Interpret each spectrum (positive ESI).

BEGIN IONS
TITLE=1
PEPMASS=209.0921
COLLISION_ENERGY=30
209.093 100 precursor
181.098 31 C9H13N2O2+ (CO lost)
163.076 24
149.060 21 C9H9O2+ (CH4N2O lost)
191.071 18
72.045 16 C3H6NO+ (C7H7NO2 lost)
70.065 16 C4H8N+ (C6H5NO3 lost)
150.056 15 C8H8NO2+ (C2H5NO lost)
121.065 14 C8H9O+ (C2H4N2O2 lost)
191.082 13 C10H11N2O2+ (H2O lost)
84.045 13 C4H6NO+ (C6H7NO2 lost)
163.059 11
163.040 11 C9H7O3+ (CH6N2 lost)
125.035 11 C5H5N2O2+ (C5H8O lost)
END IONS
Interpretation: C10H13N2O3+; most likely C10H12N2O3 as [M+H]+. No structure assigned. (p = 0.75).

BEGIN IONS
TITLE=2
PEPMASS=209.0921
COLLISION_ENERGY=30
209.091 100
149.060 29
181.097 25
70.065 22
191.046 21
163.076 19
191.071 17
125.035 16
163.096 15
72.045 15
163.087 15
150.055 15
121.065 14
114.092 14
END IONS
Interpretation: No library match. No confident formula. Neutral losses: CO to 181.097, CH2O2 to 163.087. Fragments with one fitting formula: 163.087 C9H11N2O+, 150.055 C8H8NO2+, 125.035 C5H5N2O2+, 121.065 C8H9O+, 114.092 C6H12NO+, 72.045 C3H6NO+, 70.065 C4H8N+. Commonly read as 70.065 (proline immonium), though other structures fit.

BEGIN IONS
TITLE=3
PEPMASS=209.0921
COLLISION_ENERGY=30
209.093 100 precursor
125.035 33 C5H5N2O2+ (C5H8O lost)
181.098 31 C9H13N2O2+ (CO lost)
191.045 30
163.076 27
163.095 24
70.065 21 C4H8N+ (C6H5NO3 lost)
149.060 20 C9H9O2+ (CH4N2O lost)
114.092 18
72.045 18 C3H6NO+ (C7H7NO2 lost)
191.083 17 C10H11N2O2+ (H2O lost)
191.071 17
163.051 16 C8H7N2O2+ (C2H6O lost)
163.040 15 C9H7O3+ (CH6N2 lost)
END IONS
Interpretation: C10H13N2O3+; most likely C10H12N2O3 as [M+H]+. No structure assigned. (p = 0.77).

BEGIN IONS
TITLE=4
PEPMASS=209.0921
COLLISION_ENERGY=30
209.093 100 precursor
125.035 44 C5H5N2O2+ (C5H8O lost)
163.095 40
191.046 39
114.092 25
181.098 25 C9H13N2O2+ (CO lost)
70.065 21 C4H8N+ (C6H5NO3 lost)
163.076 20
72.045 19 C3H6NO+ (C7H7NO2 lost)
149.060 18 C9H9O2+ (CH4N2O lost)
163.051 16 C8H7N2O2+ (C2H6O lost)
163.040 13 C9H7O3+ (CH6N2 lost)
191.083 13 C10H11N2O2+ (H2O lost)
150.056 13 C8H8NO2+ (C2H5NO lost)
END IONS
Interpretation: C10H13N2O3+; most likely C10H12N2O3 as [M+H]+. No structure assigned. (p = 0.77).

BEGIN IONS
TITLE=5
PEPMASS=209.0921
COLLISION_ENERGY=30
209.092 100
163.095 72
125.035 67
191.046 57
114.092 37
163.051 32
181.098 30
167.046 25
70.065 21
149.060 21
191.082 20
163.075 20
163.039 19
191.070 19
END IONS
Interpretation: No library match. No confident formula. Neutral losses: H2O to 191.082, CO to 181.098, C3H6 to 167.046, C2H6O to 163.051. Fragments with one fitting formula: 125.035 C5H5N2O2+, 114.092 C6H12NO+, 70.065 C4H8N+. Commonly read as 70.065 (proline immonium), though other structures fit.

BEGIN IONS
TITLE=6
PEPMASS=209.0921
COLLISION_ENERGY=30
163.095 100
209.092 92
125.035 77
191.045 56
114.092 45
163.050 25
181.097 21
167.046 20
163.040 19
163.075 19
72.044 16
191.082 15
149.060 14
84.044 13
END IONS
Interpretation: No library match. No confident formula. Neutral losses: H2O to 191.082, CO to 181.097, C3H6 to 167.046, C2H6O to 163.050. Fragments with one fitting formula: 167.046 C7H7N2O3+, 125.035 C5H5N2O2+, 114.092 C6H12NO+, 84.044 C4H6NO+, 72.044 C3H6NO+.

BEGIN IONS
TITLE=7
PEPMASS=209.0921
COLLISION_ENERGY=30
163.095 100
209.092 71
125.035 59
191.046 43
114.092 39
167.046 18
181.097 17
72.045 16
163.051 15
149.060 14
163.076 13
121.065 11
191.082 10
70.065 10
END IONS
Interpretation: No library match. No confident formula. Neutral losses: H2O to 191.082, CO to 181.097, C3H6 to 167.046, C2H6O to 163.051. Fragments with one fitting formula: 167.046 C7H7N2O3+, 163.051 C8H7N2O2+, 125.035 C5H5N2O2+, 114.092 C6H12NO+, 72.045 C3H6NO+, 70.065 C4H8N+.

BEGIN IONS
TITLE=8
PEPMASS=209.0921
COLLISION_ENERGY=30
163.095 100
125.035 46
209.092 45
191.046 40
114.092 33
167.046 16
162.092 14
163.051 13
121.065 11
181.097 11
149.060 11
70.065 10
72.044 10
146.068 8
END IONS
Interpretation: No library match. No confident formula. Neutral losses: CO to 181.097, C3H6 to 167.046, C2H6O to 163.051. Fragments with one fitting formula: 167.046 C7H7N2O3+, 125.035 C5H5N2O2+, 121.065 C8H9O+, 114.092 C6H12NO+, 72.044 C3H6NO+, 70.065 C4H8N+.

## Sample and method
Instrument: Thermo Orbitrap Exploris 480
Preparation in this study: Lyophilized feces extracted with ice-cold 50% methanol, bead homogenized, filtered, C18 SPE in 96-well plate, reconstituted in 2% acetonitrile; reversed-phase CORTECS T3 UPLC, Exploris 480 positive PRM.
Run details: clinical group: ME/CFS patient; extract: 50% methanol, C18 solid phase extraction; material: feces; sample source: Fecal sample; chromatography: Reversed phase; CORTECS UPLC T3 (50 x 2.1mm, 1.6um)
Title: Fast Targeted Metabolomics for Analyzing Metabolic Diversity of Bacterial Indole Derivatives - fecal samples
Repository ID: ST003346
